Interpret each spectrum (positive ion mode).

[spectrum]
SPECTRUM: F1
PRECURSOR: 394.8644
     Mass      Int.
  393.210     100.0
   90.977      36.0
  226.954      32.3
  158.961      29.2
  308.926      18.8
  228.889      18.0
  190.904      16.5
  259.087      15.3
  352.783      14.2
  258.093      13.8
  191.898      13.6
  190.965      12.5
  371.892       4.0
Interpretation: Reads as inorganic or metal-containing ion. Estimated probability 0.80. Retention 9.8 min.

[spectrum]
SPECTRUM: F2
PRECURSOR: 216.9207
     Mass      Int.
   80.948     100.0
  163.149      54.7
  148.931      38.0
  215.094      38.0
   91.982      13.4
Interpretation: Reads as salt cluster ion (C2H2O4ClNa4+). A better scan would help confirm this. Estimated probability 0.92. Retention 9.8 min.

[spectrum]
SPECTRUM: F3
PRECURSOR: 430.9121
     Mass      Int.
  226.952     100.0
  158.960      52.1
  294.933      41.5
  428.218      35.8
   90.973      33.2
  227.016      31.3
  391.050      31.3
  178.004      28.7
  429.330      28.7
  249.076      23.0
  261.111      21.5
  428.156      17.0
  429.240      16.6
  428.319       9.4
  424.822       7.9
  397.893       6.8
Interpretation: Reads as inorganic or metal-containing ion. A better scan would help confirm this. Estimated probability 0.71. Retention 9.9 min.

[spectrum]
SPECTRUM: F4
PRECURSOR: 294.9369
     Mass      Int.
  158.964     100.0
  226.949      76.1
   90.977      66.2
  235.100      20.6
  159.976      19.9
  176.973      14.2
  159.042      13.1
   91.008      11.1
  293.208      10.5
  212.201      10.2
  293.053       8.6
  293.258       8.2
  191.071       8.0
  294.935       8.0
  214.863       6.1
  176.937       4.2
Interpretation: Reads as salt cluster ion (C4H4O8Na5+). A better scan would help confirm this. Estimated probability 0.94. Retention 9.9 min.

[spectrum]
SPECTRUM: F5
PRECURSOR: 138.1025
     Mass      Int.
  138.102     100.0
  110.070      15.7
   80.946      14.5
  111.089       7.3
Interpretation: Likely formula C7H11N3 ([M+H]+, ion C7H12N3+). Retention 9.9 min.

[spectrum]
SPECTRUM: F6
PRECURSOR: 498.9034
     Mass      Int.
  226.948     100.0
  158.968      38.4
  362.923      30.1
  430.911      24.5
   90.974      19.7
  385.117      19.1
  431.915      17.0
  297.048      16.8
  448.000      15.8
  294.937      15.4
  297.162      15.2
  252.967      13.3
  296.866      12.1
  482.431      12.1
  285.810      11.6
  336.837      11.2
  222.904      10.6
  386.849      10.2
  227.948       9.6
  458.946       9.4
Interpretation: Reads as inorganic or metal-containing ion. A better scan would help confirm this. Estimated probability 0.53. Retention 9.9 min.

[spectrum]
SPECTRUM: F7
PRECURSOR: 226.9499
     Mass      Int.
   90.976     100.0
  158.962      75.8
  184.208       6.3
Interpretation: Reads as salt cluster ion (C3H3O6Na4+). A better scan would help confirm this. Estimated probability 0.94. Retention 10.0 min.

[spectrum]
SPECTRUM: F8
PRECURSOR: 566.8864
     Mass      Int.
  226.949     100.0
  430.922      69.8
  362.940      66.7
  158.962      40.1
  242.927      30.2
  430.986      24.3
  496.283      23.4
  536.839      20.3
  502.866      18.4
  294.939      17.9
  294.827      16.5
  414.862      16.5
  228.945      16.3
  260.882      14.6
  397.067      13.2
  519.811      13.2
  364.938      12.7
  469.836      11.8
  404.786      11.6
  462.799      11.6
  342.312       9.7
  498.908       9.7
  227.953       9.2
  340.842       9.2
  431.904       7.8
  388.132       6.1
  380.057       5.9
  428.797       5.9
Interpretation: Reads as inorganic or metal-containing ion. A better scan would help confirm this. Estimated probability 0.59. Retention 10.0 min.

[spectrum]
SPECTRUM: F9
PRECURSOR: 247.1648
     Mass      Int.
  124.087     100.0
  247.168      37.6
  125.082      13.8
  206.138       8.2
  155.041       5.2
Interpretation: Ion formula probably C12H19N6+. Estimated probability 0.74. Retention 10.0 min.
Assigned peaks: m/z 124.087 C6H10N3+ | m/z 125.082 C5H9N4+ | m/z 206.138 C10H16N5+ loss of C2H3N | m/z 247.168 precursor

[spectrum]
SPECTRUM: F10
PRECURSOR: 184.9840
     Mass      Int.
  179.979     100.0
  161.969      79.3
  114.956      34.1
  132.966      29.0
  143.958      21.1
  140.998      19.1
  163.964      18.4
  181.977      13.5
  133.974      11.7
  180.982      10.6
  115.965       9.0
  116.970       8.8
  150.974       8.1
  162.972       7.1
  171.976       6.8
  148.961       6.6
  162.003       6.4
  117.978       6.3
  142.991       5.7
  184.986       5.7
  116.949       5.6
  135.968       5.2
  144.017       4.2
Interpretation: Reads as inorganic or metal-containing ion. Estimated probability 0.80. Retention 10.0 min.

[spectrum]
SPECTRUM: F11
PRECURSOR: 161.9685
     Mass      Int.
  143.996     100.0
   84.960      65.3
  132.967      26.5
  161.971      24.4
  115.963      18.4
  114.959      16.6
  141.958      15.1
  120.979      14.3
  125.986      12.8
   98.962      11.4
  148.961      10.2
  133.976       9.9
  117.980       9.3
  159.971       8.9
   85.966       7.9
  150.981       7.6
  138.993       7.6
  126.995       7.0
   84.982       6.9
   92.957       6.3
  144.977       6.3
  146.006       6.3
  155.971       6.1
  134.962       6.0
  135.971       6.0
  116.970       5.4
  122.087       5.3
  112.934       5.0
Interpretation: Reads as inorganic or metal-containing ion. Estimated probability 0.80. Retention 10.0 min.

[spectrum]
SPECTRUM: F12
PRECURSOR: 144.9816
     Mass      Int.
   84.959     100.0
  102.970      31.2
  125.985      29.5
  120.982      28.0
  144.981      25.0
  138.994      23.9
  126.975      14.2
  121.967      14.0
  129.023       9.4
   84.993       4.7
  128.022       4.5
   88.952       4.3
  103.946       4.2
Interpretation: Reads as inorganic or metal-containing ion. Estimated probability 0.80. Retention 10.0 min.

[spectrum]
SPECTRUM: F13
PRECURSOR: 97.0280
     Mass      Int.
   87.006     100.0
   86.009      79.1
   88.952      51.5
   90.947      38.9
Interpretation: Ion formula probably C5H5O2+. A better scan would help confirm this. Retention 10.0 min.

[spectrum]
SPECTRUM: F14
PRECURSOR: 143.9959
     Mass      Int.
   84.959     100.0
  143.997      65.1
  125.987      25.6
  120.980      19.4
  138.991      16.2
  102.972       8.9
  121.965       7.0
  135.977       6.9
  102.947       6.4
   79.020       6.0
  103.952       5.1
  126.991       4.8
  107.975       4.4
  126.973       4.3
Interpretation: Reads as inorganic or metal-containing ion. Estimated probability 0.80. Retention 10.0 min.

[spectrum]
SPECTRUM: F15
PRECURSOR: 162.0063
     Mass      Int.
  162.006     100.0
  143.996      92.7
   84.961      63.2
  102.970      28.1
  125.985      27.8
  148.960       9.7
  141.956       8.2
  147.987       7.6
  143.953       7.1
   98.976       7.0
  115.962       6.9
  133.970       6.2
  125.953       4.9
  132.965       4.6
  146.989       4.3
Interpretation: Reads as inorganic or metal-containing ion. Estimated probability 0.80. Retention 10.0 min.

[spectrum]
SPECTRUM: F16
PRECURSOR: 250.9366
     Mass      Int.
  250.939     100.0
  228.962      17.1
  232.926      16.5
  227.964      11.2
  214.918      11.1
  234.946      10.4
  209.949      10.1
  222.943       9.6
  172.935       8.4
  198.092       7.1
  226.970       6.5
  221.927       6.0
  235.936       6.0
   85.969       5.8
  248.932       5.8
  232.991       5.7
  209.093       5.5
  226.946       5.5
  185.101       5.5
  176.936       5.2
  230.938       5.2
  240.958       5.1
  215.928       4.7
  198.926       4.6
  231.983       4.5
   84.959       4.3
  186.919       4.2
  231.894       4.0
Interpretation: Ion formula probably C4H5NaO7PS+. A better scan would help confirm this. Retention 10.0 min.

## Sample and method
Organism or sample type: Homo sapiens
Acquired on: maXis
Preparation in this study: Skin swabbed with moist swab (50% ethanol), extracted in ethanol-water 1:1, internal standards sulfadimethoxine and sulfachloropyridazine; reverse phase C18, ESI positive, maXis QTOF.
This injection: clinical group: healthy; material: facial skin swab; extract: ethanol-water 1:1; method: C18 reverse phase, ESI positive, maXis
Data set: Shiseido skin samples
Tags: skin, beauty products
MassIVE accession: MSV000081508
